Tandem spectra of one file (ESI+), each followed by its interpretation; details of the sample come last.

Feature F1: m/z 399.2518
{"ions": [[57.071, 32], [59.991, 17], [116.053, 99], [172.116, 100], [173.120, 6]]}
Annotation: Small ions: 57.071 C4H9+. Ranked ion formulas (unconfirmed): C17H39N2O6S+ 0.11. RT 42.3 min.

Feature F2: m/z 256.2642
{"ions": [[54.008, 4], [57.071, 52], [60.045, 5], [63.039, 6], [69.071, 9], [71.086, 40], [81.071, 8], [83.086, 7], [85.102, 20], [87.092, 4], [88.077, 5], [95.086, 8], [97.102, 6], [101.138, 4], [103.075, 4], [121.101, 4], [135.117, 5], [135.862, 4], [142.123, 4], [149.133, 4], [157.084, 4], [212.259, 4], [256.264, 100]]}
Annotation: Likely formula C16H33NO ([M+H]+, ion C16H34NO+). RT 42.4 min.
Fragment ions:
256.264 precursor
142.123 C8H16NO+
135.117 C10H15+
121.101 C9H13+
97.102 C7H13+
95.086 C7H11+
88.077 C4H10NO+
85.102 C6H13+
83.086 C6H11+
81.071 C6H9+
71.086 C5H11+
69.071 C5H9+
60.045 C2H6NO+
57.071 C4H9+

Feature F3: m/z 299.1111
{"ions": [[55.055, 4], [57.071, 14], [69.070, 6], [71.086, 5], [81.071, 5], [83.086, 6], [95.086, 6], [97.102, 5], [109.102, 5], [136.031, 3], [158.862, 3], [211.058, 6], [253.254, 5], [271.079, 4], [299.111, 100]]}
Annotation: Tentative composition C12H20NaO7+. This spectrum alone may not be enough to confirm it. RT 42.4 min.
Chance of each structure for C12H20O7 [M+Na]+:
Triethyl citrate, CCOC(=O)CC(O)(CC(=O)OCC)C(=O)OCC 26%
none of these 74%
Fragment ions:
299.111 precursor
271.079 C10H16NaO7+
109.102 C8H13+
97.102 C7H13+
95.086 C7H11+
83.086 C6H11+
81.071 C6H9+
71.086 C5H11+
69.070 C5H9+
57.071 C4H9+
55.055 C4H7+

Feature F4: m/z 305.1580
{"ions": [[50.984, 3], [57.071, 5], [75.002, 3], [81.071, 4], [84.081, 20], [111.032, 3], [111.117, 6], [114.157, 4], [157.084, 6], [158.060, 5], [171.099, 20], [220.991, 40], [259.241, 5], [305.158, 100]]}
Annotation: Small ions: 111.117 C8H15+, 84.081 C5H10N+, 81.071 C6H9+, 57.071 C4H9+. Possible markers: 84.081 (lysine or pipecolate immonium). RT 42.4 min.

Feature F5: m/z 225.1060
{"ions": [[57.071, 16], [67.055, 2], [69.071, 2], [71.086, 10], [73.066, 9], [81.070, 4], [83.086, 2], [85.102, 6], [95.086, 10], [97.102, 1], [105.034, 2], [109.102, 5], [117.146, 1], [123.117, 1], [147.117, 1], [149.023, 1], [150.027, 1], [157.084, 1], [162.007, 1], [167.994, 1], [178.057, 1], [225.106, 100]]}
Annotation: Ranked ion formulas (unconfirmed): C11H17N2OS+ 0.67. The first would be C11H16N2OS as [M+H]+. If C11H17N2OS+: fragment formulas: 147.117 C11H15+, 123.117 C9H15+, 109.102 C8H13+, 105.034 C7H5O+, 97.102 C7H13+, 95.086 C7H11+, 85.102 C6H13+, 83.086 C6H11+, 81.070 C6H9+, 73.066 C4H9O+, 71.086 C5H11+, 69.071 C5H9+, 67.055 C5H7+, 57.071 C4H9+. RT 42.4 min.

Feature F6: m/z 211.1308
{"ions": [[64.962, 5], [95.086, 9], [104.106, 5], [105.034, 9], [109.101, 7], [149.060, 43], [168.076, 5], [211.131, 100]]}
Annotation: Not annotated. RT 42.4 min.

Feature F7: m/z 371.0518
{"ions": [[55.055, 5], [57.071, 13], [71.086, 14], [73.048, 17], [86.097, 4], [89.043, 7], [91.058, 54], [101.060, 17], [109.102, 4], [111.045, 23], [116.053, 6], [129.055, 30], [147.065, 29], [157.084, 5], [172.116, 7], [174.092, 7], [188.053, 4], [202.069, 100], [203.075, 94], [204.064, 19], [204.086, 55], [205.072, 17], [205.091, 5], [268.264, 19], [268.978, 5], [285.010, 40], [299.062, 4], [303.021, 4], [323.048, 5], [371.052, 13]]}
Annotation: Small ions: 111.045 C6H7O2+, 101.060 C5H9O2+, 71.086 C5H11+, 57.071 C4H9+. RT 42.4 min.

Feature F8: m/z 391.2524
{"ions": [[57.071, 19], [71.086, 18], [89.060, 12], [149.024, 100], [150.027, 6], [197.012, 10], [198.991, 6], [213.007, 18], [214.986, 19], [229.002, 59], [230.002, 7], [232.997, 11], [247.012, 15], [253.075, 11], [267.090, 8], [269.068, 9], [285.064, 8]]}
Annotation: Small ions: 89.060 C4H9O2+, 71.086 C5H11+, 57.071 C4H9+. RT 42.4 min.

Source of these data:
Source given for the study: environmental samples
Run details: material: fracking fluid; method: amino acid targeted analysis
Dataset: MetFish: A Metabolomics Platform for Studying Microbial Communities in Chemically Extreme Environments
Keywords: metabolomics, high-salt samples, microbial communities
